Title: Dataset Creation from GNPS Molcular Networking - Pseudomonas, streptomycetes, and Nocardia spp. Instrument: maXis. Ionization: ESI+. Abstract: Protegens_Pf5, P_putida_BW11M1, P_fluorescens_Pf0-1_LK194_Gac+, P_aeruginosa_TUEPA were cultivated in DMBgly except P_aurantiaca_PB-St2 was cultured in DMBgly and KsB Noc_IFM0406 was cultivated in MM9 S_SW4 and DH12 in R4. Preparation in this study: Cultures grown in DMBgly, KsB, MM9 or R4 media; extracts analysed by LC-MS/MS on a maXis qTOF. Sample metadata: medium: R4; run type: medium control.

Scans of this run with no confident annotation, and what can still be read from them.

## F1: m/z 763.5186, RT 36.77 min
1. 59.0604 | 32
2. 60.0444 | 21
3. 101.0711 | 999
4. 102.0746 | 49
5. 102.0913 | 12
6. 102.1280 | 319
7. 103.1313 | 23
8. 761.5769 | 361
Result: Low-mass fragments fit 102.1280 C6H16N+, 101.0711 C4H9N2O+. No formula scored well. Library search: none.

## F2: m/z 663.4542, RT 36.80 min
1. 71.0853 | 33
2. 85.1016 | 30
3. 89.0595 | 62
4. 227.2021 | 64
5. 325.0742 | 34
6. 439.2051 | 168 "C26H32O4P+"
7. 440.2076 | 42
8. 443.2805 | 66
9. 444.2870 | 29
10. 492.2561 | 25
11. 493.2640 | 150
12. 494.2678 | 33
13. 495.2672 | 999 "C30H40O4P+"
14. 496.2710 | 337
15. 497.2747 | 69
16. 551.3303 | 614 "C34H48O4P+"
17. 552.3331 | 241
18. 553.3367 | 49
19. 607.3942 | 190 "C38H56O4P+ (C4H8 lost)"
20. 608.3970 | 85
21. 661.4539 | 86
22. 663.4592 | 45
Result: [M+H]+ of C42H63O4P, probably Tris(2,4-di-tert-butylphenyl)phosphate, CC(C)(C)c1ccc(OP(=O)(Oc2ccc(C(C)(C)C)cc2C(C)(C)C)Oc2ccc(C(C)(C)C)cc2C(C)(C)C)c(C(C)(C)C)c1. Class: Organic phosphoric acids and derivatives.
Chance of each structure for C42H63O4P [M+H]+: Tris(2,4-di-tert-butylphenyl)phosphate, CC(C)(C)c1ccc(OP(=O)(Oc2ccc(C(C)(C)C)cc2C(C)(C)C)Oc2ccc(C(C)(C)C)cc2C(C)(C)C)c(C(C)(C)C)c1 82%; something else 18%

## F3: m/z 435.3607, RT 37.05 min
1. 71.0857 | 131 "C5H11+"
2. 89.0596 | 10
3. 98.9844 | 999 "H4O4P+"
4. 113.1331 | 13
Result: [M+H]+ of C24H51O4P; best candidate, uncertain: Tris(2-ethylhexyl)phosphate, CCCCC(CC)COP(=O)(OCC(CC)CCCC)OCC(CC)CCCC. Class: Organic phosphoric acids and derivatives.
Chance of each structure for C24H51O4P [M+H]+: Tris(2-ethylhexyl)phosphate, CCCCC(CC)COP(=O)(OCC(CC)CCCC)OCC(CC)CCCC 60%; didodecyl hydrogen phosphate, CCCCCCCCCCCCOP(=O)(O)OCCCCCCCCCCCC 5%; trioctyl phosphate, CCCCCCCCOP(=O)(OCCCCCCCC)OCCCCCCCC 4%; 2-ethylhexyl dioctyl phosphate, CCCCCCCCOP(=O)(OCCCCCCCC)OCC(CC)CCCC 3%; something else 28%

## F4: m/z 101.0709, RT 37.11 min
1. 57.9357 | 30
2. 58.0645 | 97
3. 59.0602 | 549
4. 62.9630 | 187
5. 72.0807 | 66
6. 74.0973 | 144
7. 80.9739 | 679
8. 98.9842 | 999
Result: C4H9N2O+; most likely C4H8N2O as [M+H]+. No structure assigned. Much of the strong signal is not assigned to this ion.

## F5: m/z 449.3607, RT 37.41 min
1. 149.0240 | 9
2. 337.2360 | 138 "C18H34NaO4+"
3. 338.2394 | 27
4. 449.3612 | 999 "precursor"
Result: C26H50NaO4+; most likely C26H50O4 as [M+Na]+. No structure assigned. Class: Fatty Acyls.
Chance of each structure for C26H50O4 [M+Na]+: Dioctyl sebacate, CCCCCCCCOC(=O)CCCCCCCCC(=O)OCCCCCCCC 30%; bis (2ethylhexyl) sebacate, CCCCC(CC)COC(=O)CCCCCCCCC(=O)OCC(CC)CCCC 17%; bis(6-methylheptyl) decanedioate, CC(C)CCCCCOC(=O)CCCCCCCCC(=O)OCCCCCC(C)C 5%; dioctan-2-yl decanedioate, CCCCCCC(C)OC(=O)CCCCCCCCC(=O)OC(C)CCCCCC 4%; something else 44%

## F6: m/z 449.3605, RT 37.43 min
1. 149.0233 | 6
2. 337.2361 | 133 "C18H34NaO4+"
3. 338.2399 | 27
4. 449.3614 | 999 "precursor"
Result: C26H50NaO4+; most likely C26H50O4 as [M+Na]+. No structure assigned. Class: Fatty Acyls.
Chance of each structure for C26H50O4 [M+Na]+: Dioctyl sebacate, CCCCCCCCOC(=O)CCCCCCCCC(=O)OCCCCCCCC 30%; bis (2ethylhexyl) sebacate, CCCCC(CC)COC(=O)CCCCCCCCC(=O)OCC(CC)CCCC 19%; bis(6-methylheptyl) decanedioate, CC(C)CCCCCOC(=O)CCCCCCCCC(=O)OCCCCCC(C)C 6%; dioctan-2-yl decanedioate, CCCCCCC(C)OC(=O)CCCCCCCCC(=O)OC(C)CCCCCC 4%; something else 41%

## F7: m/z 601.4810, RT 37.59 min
1. 303.2299 | 18
2. 321.2410 | 767 "C18H34NaO3+"
3. 322.2447 | 172
4. 323.2472 | 23
5. 487.3763 | 9
6. 599.4518 | 17
7. 599.4875 | 80
8. 601.4819 | 999 "precursor"
Result: C36H66NaO5+; most likely C36H66O5 as [M+Na]+. No structure assigned.
Chance of each structure for C36H66O5 [M+Na]+: CCCCCCC(O)CC=CCCCCCCCC(=O)OC(=O)CCCCCCCC=CCC(O)CCCCCC 7%; 12-[(12R)-12-hydroxyoctadec-9-enoyl]oxyoctadec-2-enoic acid, CCCCCCC(O)CC=CCCCCCCCC(=O)OC(CCCCCC)CCCCCCCCC=CC(=O)O 6%; something else 87%

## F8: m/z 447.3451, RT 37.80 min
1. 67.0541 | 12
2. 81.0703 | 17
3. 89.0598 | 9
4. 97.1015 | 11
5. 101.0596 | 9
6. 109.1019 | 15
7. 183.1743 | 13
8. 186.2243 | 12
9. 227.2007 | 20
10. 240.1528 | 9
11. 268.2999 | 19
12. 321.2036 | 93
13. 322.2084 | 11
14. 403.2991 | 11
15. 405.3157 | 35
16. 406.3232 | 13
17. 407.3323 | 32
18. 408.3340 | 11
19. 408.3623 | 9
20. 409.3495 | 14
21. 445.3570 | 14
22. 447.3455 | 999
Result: Low-mass fragments fit 109.1019 C8H13+, 97.1015 C7H13+, 89.0598 C4H9O2+, 81.0703 C6H9+, 67.0541 C5H7+. No formula scored well. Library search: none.

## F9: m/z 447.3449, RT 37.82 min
1. 71.0853 | 14 "C5H11+"
2. 81.0698 | 18 "C6H9+"
3. 85.1011 | 12 "C6H13+"
4. 89.0596 | 11
5. 95.0856 | 43 "C7H11+"
6. 101.0602 | 15 "C5H9O2+"
7. 109.1012 | 22 "C8H13+"
8. 151.0992 | 14
9. 183.1754 | 12 "C12H23O+"
10. 186.2222 | 12
11. 227.2018 | 42 "C14H27O2+"
12. 240.1518 | 12
13. 268.3009 | 19
14. 321.2039 | 90 "C17H30NaO4+"
15. 322.2082 | 23
16. 337.2383 | 12
17. 404.3068 | 12
18. 405.3185 | 42
19. 406.3221 | 18
20. 407.3345 | 20
21. 445.3471 | 16
22. 447.3455 | 999 "precursor"
Result: Ion formula probably C26H48NaO4+. The call may need more than this one scan.
Chance of each structure for C26H48O4 [M+Na]+: DINCH, CC(C)CCCCCCOC(=O)C1CCCCC1C(=O)OCCCCCCC(C)C 35%; bis(3,5,5-trimethylhexyl) cyclohexane-1,4-dicarboxylate, CC(CCOC(=O)C1CCC(C(=O)OCCC(C)CC(C)(C)C)CC1)CC(C)(C)C 4%; bis(7-methyloctyl) cyclohexane-1,3-dicarboxylate, CC(C)CCCCCCOC(=O)C1CCCC(C(=O)OCCCCCCC(C)C)C1 3%; bis(3,5,5-trimethylhexyl) cyclohexane-1,2-dicarboxylate, CC(CCOC(=O)C1CCCCC1C(=O)OCCC(C)CC(C)(C)C)CC(C)(C)C 3%; something else 55%

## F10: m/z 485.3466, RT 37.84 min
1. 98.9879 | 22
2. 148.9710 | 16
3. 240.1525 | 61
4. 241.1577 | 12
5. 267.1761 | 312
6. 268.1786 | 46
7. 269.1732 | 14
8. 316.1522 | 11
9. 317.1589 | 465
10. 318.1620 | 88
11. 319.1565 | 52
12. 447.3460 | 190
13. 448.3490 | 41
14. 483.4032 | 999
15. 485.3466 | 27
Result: Ion formula probably C26H54NaO2S2+.

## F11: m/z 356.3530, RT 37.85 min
1. 58.0654 | 262 "C3H8N+"
2. 69.0698 | 60 "C5H9+"
3. 71.0862 | 35
4. 83.0859 | 52 "C6H11+"
5. 85.1021 | 17
6. 97.1024 | 18
7. 128.1442 | 65 "C8H18N+"
8. 142.1594 | 123 "C9H20N+"
9. 143.1613 | 16
10. 156.1754 | 113 "C10H22N+"
11. 157.1803 | 22
12. 170.1910 | 236 "C11H24N+"
13. 171.1957 | 35
14. 184.2066 | 274 "C12H26N+"
15. 185.2100 | 37
16. 268.3004 | 999 "C18H38N+ (C4H8O2 lost)"
17. 269.3046 | 186
18. 270.3067 | 24
19. 286.3101 | 17
20. 296.3318 | 717 "C20H42N+ (C2H4O2 lost)"
21. 297.3364 | 158
22. 298.3402 | 22
Result: C22H46NO2+; most likely C22H45NO2 as [M+H]+. No structure assigned.

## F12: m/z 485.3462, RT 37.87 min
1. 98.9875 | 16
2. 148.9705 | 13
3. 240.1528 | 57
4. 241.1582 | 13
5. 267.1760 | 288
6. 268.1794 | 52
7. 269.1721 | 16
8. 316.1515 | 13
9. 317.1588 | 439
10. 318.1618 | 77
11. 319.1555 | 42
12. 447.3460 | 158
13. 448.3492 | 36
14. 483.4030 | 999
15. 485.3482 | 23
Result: Ion formula probably C26H54NaO2S2+.

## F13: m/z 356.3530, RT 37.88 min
1. 58.0650 | 205 "C3H8N+"
2. 59.0681 | 17
3. 69.0703 | 38
4. 71.0853 | 71 "C5H11+"
5. 83.0859 | 51 "C6H11+"
6. 85.1019 | 22
7. 97.1006 | 20
8. 128.1437 | 41 "C8H18N+"
9. 142.1589 | 106 "C9H20N+"
10. 156.1750 | 151 "C10H22N+"
11. 157.1782 | 26
12. 170.1906 | 247 "C11H24N+"
13. 171.1936 | 29
14. 184.2065 | 223 "C12H26N+"
15. 185.2092 | 25
16. 268.3004 | 999 "C18H38N+ (C4H8O2 lost)"
17. 269.3044 | 205
18. 270.3074 | 22
19. 296.3326 | 665 "C20H42N+ (C2H4O2 lost)"
20. 297.3357 | 179
21. 298.3390 | 17
22. 354.3717 | 14
Result: C22H46NO2+; most likely C22H45NO2 as [M+H]+. No structure assigned.

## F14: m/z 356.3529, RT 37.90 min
1. 58.0651 | 237 "C3H8N+"
2. 69.0695 | 51 "C5H9+"
3. 71.0854 | 46 "C5H11+"
4. 83.0856 | 52 "C6H11+"
5. 85.1011 | 24
6. 97.1023 | 28
7. 128.1441 | 52 "C8H18N+"
8. 142.1596 | 169 "C9H20N+"
9. 143.1625 | 27
10. 156.1754 | 123 "C10H22N+"
11. 157.1781 | 16
12. 170.1905 | 260 "C11H24N+"
13. 171.1953 | 34
14. 184.2069 | 214 "C12H26N+"
15. 185.2101 | 52
16. 268.3005 | 999 "C18H38N+ (C4H8O2 lost)"
17. 269.3039 | 182
18. 296.3323 | 580 "C20H42N+ (C2H4O2 lost)"
19. 297.3351 | 132
20. 298.3404 | 18
21. 354.3774 | 16
22. 354.4089 | 19
Result: C22H46NO2+; most likely C22H45NO2 as [M+H]+. No structure assigned.

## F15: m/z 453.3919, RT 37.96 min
1. 313.2357 | 120 "C16H34NaO4+"
2. 314.2390 | 24
3. 413.2860 | 5
4. 415.3013 | 8
5. 453.3926 | 999 "precursor"
Result: Ion formula probably C26H54NaO4+.
Chance of each structure for C26H54O4 [M+Na]+: 1-[2-[2-(2-decoxyethoxy)ethoxy]ethoxy]decane, CCCCCCCCCCOCCOCCOCCOCCCCCCCCCC 12%; something else 88%

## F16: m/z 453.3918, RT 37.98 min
1. 313.2357 | 122 "C16H34NaO4+"
2. 314.2398 | 25
3. 334.2549 | 5
4. 415.3024 | 7
5. 453.3925 | 999 "precursor"
Result: Ion formula probably C26H54NaO4+.
Chance of each structure for C26H54O4 [M+Na]+: 1-[2-[2-(2-decoxyethoxy)ethoxy]ethoxy]decane, CCCCCCCCCCOCCOCCOCCOCCCCCCCCCC 12%; something else 88%

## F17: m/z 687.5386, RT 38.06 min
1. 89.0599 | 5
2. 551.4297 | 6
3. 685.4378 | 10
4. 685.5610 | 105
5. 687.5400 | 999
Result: Ion formula C37H76NaO9+; adduct and structure open. Another ion of the same compound would help confirm this.

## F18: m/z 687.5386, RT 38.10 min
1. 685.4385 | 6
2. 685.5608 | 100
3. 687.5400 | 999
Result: Ion formula C37H76NaO9+; adduct and structure open. Another ion of the same compound would help confirm this.

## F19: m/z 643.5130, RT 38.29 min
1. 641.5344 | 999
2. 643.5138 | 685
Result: Ion formula C35H72NaO8+; adduct and structure open. Another ion of the same compound would help confirm this.

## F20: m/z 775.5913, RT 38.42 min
1. 73.0647 | 14 "C4H9O+"
2. 89.0602 | 6
3. 117.0910 | 23 "C6H13O2+"
4. 189.1491 | 50 "C10H21O3+"
5. 394.3479 | 9
6. 395.3376 | 8
7. 395.3483 | 9 "C23H48NaO3+"
8. 397.3526 | 7
9. 409.3516 | 7
10. 453.3924 | 11 "C26H54NaO4+"
11. 643.5125 | 25 "C35H72NaO8+"
12. 644.5154 | 8
13. 775.5925 | 999 "precursor"
Result: Ion formula probably C41H84NaO11+. Another ion of the same compound would help confirm this.

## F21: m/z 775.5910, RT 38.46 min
1. 73.0648 | 12 "C4H9O+"
2. 117.0918 | 13 "C6H13O2+"
3. 189.1488 | 21 "C10H21O3+"
4. 393.3200 | 6 "C21H45O6+"
5. 395.3494 | 16 "C23H48NaO3+"
6. 397.3506 | 7
7. 643.5131 | 14 "C35H72NaO8+"
8. 644.5181 | 5
9. 775.5922 | 999 "precursor"
Result: Ion formula probably C41H84NaO11+. Another ion of the same compound would help confirm this.

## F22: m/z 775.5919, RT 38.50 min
1. 73.0645 | 6 "C4H9O+"
2. 117.0916 | 12 "C6H13O2+"
3. 189.1495 | 12 "C10H21O3+"
4. 393.3196 | 8 "C21H45O6+"
5. 395.3490 | 28 "C23H48NaO3+"
6. 397.3522 | 10
7. 407.3350 | 6 "C22H47O6+"
8. 409.3498 | 6 "C29H45O+"
9. 453.3923 | 5 "C26H54NaO4+"
10. 643.5140 | 7 "C35H72NaO8+"
11. 775.5925 | 999 "precursor"
Result: Ion formula probably C41H84NaO11+. Another ion of the same compound would help confirm this.
